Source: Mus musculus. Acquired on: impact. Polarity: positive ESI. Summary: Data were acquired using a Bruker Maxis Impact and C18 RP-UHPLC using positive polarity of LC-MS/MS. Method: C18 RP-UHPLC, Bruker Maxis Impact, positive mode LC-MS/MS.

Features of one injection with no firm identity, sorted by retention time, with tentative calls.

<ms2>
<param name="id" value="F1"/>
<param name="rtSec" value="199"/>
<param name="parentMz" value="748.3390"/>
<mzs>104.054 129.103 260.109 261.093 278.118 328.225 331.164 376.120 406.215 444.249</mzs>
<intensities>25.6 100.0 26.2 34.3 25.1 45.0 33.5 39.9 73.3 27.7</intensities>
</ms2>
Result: Low-mass fragments fit 129.103 C6H13N2O+. No confident formula. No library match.

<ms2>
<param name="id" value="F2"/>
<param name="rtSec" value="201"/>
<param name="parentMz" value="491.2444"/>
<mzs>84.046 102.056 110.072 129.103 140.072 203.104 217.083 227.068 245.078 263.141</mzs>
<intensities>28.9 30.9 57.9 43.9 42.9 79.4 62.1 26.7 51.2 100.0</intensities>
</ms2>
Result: Low-mass fragments fit 140.072 C7H10NO2+, 129.103 C6H13N2O+. No confident formula. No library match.

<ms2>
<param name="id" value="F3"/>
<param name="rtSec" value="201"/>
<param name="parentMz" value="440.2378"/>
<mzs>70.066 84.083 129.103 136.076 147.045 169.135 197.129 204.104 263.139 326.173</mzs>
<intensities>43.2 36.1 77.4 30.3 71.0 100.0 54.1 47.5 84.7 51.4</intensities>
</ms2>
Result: Low-mass fragments fit 169.135 C9H17N2O+. No confident formula. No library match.

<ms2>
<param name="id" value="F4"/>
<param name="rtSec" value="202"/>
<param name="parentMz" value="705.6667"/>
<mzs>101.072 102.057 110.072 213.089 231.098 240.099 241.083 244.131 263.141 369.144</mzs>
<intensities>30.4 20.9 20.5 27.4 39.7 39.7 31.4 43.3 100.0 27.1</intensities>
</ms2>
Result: No confident formula. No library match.

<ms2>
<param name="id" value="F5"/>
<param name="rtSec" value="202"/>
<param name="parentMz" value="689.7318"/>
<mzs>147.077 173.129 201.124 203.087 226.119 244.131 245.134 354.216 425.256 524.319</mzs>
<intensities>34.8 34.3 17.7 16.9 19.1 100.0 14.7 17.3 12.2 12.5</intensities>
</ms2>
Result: No confident formula. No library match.

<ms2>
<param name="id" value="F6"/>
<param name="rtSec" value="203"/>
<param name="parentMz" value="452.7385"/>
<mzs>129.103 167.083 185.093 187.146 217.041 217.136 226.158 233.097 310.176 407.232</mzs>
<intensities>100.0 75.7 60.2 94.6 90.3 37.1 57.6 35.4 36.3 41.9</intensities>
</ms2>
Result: Low-mass fragments fit 129.103 C6H13N2O+. No confident formula. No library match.

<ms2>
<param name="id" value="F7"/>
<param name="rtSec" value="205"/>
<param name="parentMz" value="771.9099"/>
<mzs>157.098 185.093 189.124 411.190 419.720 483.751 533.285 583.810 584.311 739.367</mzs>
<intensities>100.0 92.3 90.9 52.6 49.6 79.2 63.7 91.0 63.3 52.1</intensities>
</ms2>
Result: No confident formula. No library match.

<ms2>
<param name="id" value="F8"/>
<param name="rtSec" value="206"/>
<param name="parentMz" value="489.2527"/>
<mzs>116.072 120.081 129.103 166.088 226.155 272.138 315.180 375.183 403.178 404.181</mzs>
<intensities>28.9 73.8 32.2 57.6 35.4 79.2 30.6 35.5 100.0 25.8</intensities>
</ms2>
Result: Low-mass fragments fit 166.088 C9H12NO2+, 120.081 C8H10N+, 116.072 C5H10NO2+. Commonly read as 120.081 (phenylalanine immonium), though other structures fit. No confident formula. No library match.

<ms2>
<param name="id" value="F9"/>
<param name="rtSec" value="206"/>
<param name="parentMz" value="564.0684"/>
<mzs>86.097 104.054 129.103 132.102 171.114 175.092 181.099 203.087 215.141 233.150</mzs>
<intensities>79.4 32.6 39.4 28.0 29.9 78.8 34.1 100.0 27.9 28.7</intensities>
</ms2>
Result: Low-mass fragments fit 132.102 C6H14NO2+, 129.103 C6H13N2O+, 86.097 C5H12N+. Commonly read as 86.097 (leucine or isoleucine immonium), though other structures fit. No confident formula. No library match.

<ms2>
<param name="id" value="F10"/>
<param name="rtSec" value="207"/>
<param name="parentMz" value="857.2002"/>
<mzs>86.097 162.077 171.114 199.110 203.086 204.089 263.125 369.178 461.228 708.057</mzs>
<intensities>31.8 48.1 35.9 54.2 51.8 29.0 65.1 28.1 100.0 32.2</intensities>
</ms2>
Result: Low-mass fragments fit 86.097 C5H12N+. Commonly read as 86.097 (leucine or isoleucine immonium), though other structures fit. No confident formula. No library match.

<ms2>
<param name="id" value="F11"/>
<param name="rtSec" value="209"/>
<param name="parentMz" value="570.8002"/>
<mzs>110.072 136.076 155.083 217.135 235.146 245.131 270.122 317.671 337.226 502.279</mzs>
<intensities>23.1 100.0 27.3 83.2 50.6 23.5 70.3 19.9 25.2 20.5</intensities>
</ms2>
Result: Low-mass fragments fit 136.076 C8H10NO+. Commonly read as 136.076 (tyrosine immonium), though other structures fit. No confident formula. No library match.

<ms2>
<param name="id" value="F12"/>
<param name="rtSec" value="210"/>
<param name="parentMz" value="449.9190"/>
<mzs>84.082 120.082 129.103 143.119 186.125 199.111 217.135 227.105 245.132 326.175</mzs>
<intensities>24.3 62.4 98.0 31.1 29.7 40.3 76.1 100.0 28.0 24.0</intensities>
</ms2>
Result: Low-mass fragments fit 129.103 C6H13N2O+, 120.082 C8H10N+, 84.082 C5H10N+. Commonly read as 120.082 (phenylalanine immonium), 84.082 (lysine or pipecolate immonium), though other structures fit. No confident formula. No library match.

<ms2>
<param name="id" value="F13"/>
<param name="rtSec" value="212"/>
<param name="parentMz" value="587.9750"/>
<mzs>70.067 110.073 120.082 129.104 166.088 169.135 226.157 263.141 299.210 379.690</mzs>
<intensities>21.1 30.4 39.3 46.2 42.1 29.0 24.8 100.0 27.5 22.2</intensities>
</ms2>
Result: Low-mass fragments fit 166.088 C9H12NO2+, 120.082 C8H10N+. Commonly read as 120.082 (phenylalanine immonium), though other structures fit. No confident formula. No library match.

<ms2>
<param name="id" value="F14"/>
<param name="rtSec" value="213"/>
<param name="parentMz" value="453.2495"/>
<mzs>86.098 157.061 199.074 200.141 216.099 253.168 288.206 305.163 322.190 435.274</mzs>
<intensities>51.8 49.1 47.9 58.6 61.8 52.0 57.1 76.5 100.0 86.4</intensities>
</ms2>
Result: Low-mass fragments fit 86.098 C5H12N+. Commonly read as 86.098 (leucine or isoleucine immonium), though other structures fit. No confident formula. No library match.

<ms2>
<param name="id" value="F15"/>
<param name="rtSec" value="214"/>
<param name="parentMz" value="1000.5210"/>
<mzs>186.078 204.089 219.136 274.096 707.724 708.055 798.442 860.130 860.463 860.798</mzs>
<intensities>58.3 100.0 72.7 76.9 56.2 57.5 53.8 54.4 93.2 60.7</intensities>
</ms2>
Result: No confident formula. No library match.

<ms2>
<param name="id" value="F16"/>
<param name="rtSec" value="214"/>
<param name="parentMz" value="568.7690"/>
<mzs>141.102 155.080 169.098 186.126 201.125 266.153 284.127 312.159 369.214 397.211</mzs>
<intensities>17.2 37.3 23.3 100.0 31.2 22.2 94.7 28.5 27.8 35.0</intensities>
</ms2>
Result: No confident formula. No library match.

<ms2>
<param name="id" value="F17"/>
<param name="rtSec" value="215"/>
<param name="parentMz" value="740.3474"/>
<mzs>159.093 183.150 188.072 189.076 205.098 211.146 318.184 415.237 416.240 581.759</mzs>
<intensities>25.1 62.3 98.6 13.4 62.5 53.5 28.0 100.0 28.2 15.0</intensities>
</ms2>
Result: No confident formula. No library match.

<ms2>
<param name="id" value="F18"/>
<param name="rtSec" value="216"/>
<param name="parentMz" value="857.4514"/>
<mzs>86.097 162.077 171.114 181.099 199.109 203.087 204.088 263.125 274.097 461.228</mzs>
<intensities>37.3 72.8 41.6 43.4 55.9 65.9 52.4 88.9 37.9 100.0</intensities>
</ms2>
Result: Low-mass fragments fit 86.097 C5H12N+. Commonly read as 86.097 (leucine or isoleucine immonium), though other structures fit. No confident formula. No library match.

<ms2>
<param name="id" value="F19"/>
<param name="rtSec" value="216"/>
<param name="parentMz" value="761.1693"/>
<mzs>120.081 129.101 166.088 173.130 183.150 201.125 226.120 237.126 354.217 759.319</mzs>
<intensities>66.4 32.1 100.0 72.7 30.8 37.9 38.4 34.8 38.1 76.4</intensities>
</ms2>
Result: Low-mass fragments fit 120.081 C8H10N+. Commonly read as 120.081 (phenylalanine immonium), though other structures fit. No confident formula. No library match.

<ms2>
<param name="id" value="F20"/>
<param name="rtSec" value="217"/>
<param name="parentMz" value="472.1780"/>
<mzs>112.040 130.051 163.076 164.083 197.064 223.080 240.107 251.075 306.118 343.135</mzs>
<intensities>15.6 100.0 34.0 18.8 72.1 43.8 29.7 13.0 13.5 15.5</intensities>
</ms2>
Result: [M+H]+ of C20H29N3O8S; a weak lead is CC(C)(C)c1cc(O)c(SCC(NC(=O)CCC(N)C(=O)O)C(=O)NCC(=O)O)cc1O or something close to it. Class: Carboxylic acids and derivatives. (p = 0.51).
Peak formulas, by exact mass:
- 112.040: C5H6NO2+
- 130.051: C5H8NO3+
- 163.076: C10H11O2+
- 164.083: C10H12O2+•
- 197.064: C10H13O2S+
- 240.107: C12H18NO2S+
- 251.075: C13H15O3S+
Chance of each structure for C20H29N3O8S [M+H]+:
- CC(C)(C)c1cc(O)c(SCC(NC(=O)CCC(N)C(=O)O)C(=O)NCC(=O)O)cc1O, p=12%
- not listed, p=88%

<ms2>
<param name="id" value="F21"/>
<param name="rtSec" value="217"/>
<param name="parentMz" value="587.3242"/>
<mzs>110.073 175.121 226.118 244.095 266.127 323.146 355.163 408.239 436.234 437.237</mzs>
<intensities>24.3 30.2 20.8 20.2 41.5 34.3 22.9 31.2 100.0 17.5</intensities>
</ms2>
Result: No confident formula. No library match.

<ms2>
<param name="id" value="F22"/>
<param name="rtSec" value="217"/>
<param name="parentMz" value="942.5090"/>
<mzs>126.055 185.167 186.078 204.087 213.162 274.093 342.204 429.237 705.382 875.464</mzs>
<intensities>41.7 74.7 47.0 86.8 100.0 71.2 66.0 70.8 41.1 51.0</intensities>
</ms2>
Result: No confident formula. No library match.

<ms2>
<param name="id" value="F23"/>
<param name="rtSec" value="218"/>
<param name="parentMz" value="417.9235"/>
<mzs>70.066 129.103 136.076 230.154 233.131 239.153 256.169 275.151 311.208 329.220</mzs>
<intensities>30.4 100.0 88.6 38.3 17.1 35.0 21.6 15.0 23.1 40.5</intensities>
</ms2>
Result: Low-mass fragments fit 129.103 C6H13N2O+, 70.066 C4H8N+. Commonly read as 70.066 (proline immonium), though other structures fit. No confident formula. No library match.

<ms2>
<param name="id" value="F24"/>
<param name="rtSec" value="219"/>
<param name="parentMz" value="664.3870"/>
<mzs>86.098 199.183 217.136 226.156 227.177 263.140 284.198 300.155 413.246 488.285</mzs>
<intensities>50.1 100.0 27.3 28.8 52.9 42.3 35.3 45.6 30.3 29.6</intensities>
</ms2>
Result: Low-mass fragments fit 86.098 C5H12N+. Commonly read as 86.098 (leucine or isoleucine immonium), though other structures fit. No confident formula. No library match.

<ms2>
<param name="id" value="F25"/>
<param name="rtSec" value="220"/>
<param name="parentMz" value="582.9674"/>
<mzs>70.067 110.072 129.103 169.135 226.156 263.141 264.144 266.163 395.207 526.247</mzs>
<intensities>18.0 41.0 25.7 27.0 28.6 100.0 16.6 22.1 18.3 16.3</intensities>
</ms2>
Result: Low-mass fragments fit 169.135 C9H17N2O+, 129.103 C6H13N2O+. No confident formula. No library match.

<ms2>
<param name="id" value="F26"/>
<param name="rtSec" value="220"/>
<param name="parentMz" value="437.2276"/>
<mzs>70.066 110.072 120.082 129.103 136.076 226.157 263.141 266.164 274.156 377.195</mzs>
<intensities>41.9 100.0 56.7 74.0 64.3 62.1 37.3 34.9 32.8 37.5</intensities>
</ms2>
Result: Low-mass fragments fit 136.076 C8H10NO+, 129.103 C6H13N2O+, 120.082 C8H10N+, 70.066 C4H8N+. Commonly read as 136.076 (tyrosine immonium), 120.082 (phenylalanine immonium), 70.066 (proline immonium), though other structures fit. No confident formula. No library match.

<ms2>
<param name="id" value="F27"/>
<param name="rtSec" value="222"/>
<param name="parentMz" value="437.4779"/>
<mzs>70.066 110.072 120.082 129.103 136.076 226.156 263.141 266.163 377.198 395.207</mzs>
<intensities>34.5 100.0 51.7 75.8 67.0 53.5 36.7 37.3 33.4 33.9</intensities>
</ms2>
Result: Low-mass fragments fit 136.076 C8H10NO+, 120.082 C8H10N+, 70.066 C4H8N+. Commonly read as 136.076 (tyrosine immonium), 120.082 (phenylalanine immonium), 70.066 (proline immonium), though other structures fit. No confident formula. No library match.

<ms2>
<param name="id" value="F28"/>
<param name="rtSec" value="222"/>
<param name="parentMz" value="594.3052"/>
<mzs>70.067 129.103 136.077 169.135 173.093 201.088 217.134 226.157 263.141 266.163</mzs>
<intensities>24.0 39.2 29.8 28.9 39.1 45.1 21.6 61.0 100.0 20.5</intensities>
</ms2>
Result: Low-mass fragments fit 169.135 C9H17N2O+, 129.103 C6H13N2O+. No confident formula. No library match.

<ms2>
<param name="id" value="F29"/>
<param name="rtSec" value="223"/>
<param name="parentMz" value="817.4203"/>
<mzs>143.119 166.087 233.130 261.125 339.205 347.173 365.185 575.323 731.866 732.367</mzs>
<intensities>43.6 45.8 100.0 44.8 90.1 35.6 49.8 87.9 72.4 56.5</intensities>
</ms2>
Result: Low-mass fragments fit 143.119 C7H15N2O+. No confident formula. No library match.

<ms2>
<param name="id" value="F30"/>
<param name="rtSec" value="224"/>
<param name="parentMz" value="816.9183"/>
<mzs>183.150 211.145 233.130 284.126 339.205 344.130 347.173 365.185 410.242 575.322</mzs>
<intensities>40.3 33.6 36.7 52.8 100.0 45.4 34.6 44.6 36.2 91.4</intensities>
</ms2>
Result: No confident formula. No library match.

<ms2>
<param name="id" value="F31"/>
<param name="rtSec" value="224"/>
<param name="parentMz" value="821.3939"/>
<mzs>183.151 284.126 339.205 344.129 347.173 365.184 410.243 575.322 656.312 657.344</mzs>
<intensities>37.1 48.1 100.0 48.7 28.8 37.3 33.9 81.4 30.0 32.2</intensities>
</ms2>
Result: Tentative composition C37H57N8O11S+. This scan alone may not settle the call. (p = 0.69).
Chance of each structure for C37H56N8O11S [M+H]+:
- CCC(C)C(NC(=O)C1CCCN1C(=O)C(CCSC)NC(=O)C(N)CC(=O)O)C(=O)NC(CCC(N)=O)C(=O)NC(C)C(=O)NC(Cc1ccccc1)C(=O)O, p=13%
- CCC(C)C(NC(=O)C1CCCN1C(=O)C(CC(=O)O)NC(=O)C(N)CCSC)C(=O)NC(CCC(N)=O)C(=O)NC(C)C(=O)NC(Cc1ccccc1)C(=O)O (in silico), p=4%
- not listed, p=83%

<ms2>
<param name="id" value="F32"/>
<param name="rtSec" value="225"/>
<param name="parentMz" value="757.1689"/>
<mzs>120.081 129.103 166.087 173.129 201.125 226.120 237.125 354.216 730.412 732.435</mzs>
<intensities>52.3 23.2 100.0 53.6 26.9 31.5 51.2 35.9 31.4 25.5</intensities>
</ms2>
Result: Low-mass fragments fit 129.103 C6H13N2O+, 120.081 C8H10N+. Commonly read as 120.081 (phenylalanine immonium), though other structures fit. No confident formula. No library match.

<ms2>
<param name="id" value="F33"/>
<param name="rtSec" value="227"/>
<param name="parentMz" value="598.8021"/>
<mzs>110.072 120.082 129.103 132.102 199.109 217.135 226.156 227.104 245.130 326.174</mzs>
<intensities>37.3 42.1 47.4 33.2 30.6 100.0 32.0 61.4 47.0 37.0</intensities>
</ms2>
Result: Low-mass fragments fit 129.103 C6H13N2O+, 120.082 C8H10N+. Commonly read as 120.082 (phenylalanine immonium), though other structures fit. No confident formula. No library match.

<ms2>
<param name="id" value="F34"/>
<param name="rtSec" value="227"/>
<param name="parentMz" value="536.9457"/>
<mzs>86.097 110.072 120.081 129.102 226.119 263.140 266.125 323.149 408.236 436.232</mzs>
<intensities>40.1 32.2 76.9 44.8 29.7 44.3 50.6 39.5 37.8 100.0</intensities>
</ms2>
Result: Low-mass fragments fit 120.081 C8H10N+, 86.097 C5H12N+. Commonly read as 120.081 (phenylalanine immonium), 86.097 (leucine or isoleucine immonium), though other structures fit. No confident formula. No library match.
